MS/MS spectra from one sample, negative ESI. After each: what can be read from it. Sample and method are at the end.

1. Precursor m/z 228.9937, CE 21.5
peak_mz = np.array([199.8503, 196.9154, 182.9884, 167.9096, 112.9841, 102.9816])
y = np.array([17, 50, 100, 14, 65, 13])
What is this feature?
Ion formula probably C4H3F6O4-. Another ion of the same compound would help confirm this. Observed at 11.4 min.

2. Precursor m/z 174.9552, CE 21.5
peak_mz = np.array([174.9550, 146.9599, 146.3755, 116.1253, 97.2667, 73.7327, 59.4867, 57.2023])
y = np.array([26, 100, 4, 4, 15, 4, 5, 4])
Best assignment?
Likely inorganic or metal-containing ion. This scan alone may not settle the call. Observed at 12.2 min.

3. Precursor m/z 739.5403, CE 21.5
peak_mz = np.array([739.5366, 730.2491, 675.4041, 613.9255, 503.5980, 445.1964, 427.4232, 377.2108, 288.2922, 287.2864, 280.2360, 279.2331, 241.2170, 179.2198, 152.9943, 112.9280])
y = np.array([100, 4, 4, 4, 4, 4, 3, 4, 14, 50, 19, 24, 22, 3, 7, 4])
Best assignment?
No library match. No confident formula. Observed at 12.6 min.

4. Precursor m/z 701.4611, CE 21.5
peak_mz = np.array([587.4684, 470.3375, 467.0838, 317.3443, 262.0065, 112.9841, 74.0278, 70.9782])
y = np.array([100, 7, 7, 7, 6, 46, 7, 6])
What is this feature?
Ion formula probably C39H64F3O7-. Another ion of the same compound would help confirm this. Observed at 14.7 min.

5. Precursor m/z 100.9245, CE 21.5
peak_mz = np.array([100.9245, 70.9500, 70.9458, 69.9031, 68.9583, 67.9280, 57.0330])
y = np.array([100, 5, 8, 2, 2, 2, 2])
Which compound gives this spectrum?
Likely inorganic or metal-containing ion. The spectrum may be mixed. Observed at 19.9 min.

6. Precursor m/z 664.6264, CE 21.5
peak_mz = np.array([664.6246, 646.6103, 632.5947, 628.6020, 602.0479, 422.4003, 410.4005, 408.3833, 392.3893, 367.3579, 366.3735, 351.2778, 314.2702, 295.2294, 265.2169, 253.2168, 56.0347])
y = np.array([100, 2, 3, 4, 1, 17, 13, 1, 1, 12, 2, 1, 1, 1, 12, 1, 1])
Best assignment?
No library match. Formula candidates: C42H82NO4- 0.65. If C42H82NO4-: fragment formulas: 628.6020 C42H78NO2-, 422.4003 C27H52NO2-, 410.4005 C26H52NO2-, 408.3833 C26H50NO2-, 392.3893 C26H50NO-, 367.3579 C24H47O2-, 366.3735 C24H48NO-, 314.2702 C18H36NO3-, 265.2169 C17H29O2-, 253.2168 C16H29O2-. Observed at 21.6 min.

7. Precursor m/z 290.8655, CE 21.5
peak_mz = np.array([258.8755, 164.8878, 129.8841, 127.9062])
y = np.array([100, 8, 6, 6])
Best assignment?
Likely inorganic or metal-containing ion. Observed at 21.8 min.

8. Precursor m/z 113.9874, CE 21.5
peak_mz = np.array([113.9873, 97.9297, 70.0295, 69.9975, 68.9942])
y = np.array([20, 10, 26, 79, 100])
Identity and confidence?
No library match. No confident formula. Precursor loses CO2 to 69.9975. Observed at 22.2 min.

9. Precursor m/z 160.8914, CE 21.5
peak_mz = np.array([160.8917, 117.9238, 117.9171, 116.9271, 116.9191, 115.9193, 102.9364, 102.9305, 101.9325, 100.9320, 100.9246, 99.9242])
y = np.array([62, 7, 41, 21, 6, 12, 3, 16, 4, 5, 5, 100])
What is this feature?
Likely inorganic or metal-containing ion. The spectrum may be mixed. Observed at 26.8 min.

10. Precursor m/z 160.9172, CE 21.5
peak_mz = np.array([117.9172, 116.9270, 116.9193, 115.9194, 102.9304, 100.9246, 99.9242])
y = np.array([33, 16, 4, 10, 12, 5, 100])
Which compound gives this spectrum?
Likely inorganic or metal-containing ion. The spectrum may be mixed. Observed at 27.9 min.

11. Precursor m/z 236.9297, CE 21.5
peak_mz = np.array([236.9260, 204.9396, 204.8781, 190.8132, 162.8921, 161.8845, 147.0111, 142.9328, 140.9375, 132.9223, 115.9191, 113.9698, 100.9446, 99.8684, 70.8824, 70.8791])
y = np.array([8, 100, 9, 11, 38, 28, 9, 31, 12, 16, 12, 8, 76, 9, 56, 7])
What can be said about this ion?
Likely inorganic or metal-containing ion. Observed at 29.0 min.

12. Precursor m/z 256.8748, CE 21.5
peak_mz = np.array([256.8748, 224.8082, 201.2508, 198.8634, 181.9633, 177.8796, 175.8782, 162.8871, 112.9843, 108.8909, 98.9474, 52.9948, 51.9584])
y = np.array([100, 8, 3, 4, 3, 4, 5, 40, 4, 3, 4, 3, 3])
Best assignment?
Likely inorganic or metal-containing ion. Observed at 29.9 min.

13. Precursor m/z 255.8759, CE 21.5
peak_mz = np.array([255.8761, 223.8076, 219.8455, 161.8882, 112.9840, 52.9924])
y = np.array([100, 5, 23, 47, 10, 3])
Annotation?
Likely inorganic or metal-containing ion. Observed at 31.1 min.

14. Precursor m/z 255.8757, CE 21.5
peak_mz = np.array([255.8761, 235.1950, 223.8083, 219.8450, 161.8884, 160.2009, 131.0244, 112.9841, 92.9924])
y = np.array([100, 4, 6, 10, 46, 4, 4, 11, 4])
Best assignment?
Likely inorganic or metal-containing ion. Observed at 31.6 min.

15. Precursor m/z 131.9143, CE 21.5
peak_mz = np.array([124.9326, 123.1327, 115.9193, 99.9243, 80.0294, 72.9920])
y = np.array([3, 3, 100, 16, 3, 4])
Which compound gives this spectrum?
Likely inorganic or metal-containing ion. Observed at 32.0 min.

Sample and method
Organism: Solanum lycopersicum
Mass spectrometer: Thermo Q Exactive Plus Orbitrap
Preparation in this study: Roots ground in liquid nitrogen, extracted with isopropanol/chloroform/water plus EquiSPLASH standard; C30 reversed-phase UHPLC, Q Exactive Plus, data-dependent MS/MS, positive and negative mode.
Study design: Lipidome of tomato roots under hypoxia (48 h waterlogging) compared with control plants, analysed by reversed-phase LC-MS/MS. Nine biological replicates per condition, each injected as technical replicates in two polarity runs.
Treatment: control (no waterlogging)
Extract: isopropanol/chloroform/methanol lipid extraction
Method: C30 reversed phase, negative mode
Material: roots
Strain: Moneymaker
Data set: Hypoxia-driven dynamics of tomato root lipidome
